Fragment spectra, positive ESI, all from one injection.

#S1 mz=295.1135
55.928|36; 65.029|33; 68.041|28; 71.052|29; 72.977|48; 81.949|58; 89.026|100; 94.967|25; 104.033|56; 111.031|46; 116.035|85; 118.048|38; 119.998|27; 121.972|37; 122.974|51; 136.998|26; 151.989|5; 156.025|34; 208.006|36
Low-mass fragments fit 118.048 C4H8NO3+, 104.033 C3H6NO3+. tR 63 s.

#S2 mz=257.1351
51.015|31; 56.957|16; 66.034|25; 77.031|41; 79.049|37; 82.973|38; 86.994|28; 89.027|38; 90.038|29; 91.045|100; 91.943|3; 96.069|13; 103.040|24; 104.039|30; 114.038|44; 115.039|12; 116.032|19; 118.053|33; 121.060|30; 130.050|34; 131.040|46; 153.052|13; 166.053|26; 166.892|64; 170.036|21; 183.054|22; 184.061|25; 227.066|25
Low-mass fragments fit 66.034 C4H4N+. tR 82 s.

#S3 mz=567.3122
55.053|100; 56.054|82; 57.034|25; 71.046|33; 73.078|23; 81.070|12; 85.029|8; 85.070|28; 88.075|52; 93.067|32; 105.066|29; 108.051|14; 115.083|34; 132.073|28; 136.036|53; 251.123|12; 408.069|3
Low-mass fragments fit 88.075 C4H10NO+, 85.029 C4H5O2+, 81.070 C6H9+, 57.034 C3H5O+, 55.053 C4H7+. tR 129 s.

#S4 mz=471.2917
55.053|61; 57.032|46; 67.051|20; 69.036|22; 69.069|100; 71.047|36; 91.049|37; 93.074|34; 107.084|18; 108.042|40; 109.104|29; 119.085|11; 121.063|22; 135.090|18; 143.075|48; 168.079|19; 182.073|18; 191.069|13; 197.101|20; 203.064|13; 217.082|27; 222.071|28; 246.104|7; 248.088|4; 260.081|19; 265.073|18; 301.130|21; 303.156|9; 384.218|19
Low-mass fragments fit 69.069 C5H9+, 57.032 C3H5O+, 55.053 C4H7+. tR 129 s.

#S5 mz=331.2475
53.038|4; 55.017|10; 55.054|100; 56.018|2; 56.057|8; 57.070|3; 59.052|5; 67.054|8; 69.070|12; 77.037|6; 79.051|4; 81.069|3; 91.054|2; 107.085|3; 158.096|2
Likely formula C18H34O5 ([M+H]+, ion C18H35O5+). (p = 0.86). tR 132 s.
Fragment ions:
  77.037 = C6H5+
  69.070 = C5H9+
  67.054 = C5H7+
  55.054 = C4H7+
  55.017 = C3H3O+
  53.038 = C4H5+
Structure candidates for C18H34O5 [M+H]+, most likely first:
  9-(9-hydroxynonoxy)-9-oxononanoic acid, O=C(O)CCCCCCCC(=O)OCCCCCCCCCO, p=0.10
  9-(9-hydroxynonanoyloxy)nonanoic acid, O=C(O)CCCCCCCCOC(=O)CCCCCCCCO, p=0.06
  10-(8-hydroxyoctoxy)-10-oxodecanoic acid, O=C(O)CCCCCCCCC(=O)OCCCCCCCCO, p=0.06
  O=C(O)CCCCCCC(=O)OCCCCCCCCCCO (in silico), p=0.04
  none of these, p=0.74

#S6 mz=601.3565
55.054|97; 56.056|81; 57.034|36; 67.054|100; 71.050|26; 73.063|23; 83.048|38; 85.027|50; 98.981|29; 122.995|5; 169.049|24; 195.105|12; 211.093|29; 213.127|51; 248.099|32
Low-mass fragments fit 67.054 C5H7+, 57.034 C3H5O+, 55.054 C4H7+. tR 134 s.

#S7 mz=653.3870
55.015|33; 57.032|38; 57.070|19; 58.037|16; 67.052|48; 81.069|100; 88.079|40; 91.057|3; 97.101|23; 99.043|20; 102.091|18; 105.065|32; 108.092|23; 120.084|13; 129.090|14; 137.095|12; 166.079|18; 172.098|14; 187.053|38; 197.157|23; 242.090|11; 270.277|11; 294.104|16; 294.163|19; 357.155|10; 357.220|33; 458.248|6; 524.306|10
Low-mass fragments fit 97.101 C7H13+, 57.070 C4H9+, 57.032 C3H5O+. tR 148 s.

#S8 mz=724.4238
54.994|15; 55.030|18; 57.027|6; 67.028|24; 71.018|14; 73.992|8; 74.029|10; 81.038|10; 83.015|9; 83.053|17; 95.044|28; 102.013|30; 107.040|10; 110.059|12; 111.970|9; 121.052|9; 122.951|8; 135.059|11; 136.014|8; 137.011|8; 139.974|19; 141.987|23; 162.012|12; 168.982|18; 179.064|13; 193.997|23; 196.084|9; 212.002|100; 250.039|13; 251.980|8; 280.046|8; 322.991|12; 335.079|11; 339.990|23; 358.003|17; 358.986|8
Low-mass fragments fit 67.028 C3H3N2+, 55.030 C2H3N2+. tR 153 s.

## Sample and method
Organism: Antarctic bacteria
MS platform: Agilent QTOF
Study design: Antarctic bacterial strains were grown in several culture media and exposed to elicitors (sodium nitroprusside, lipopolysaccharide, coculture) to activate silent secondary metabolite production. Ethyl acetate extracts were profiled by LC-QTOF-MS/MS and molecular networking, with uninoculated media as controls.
Medium: CGA
Project: Genomic and metabolomic analysis of Antarctic bacteria revealed culture and elicitation conditions for the production of antimicrobial compounds
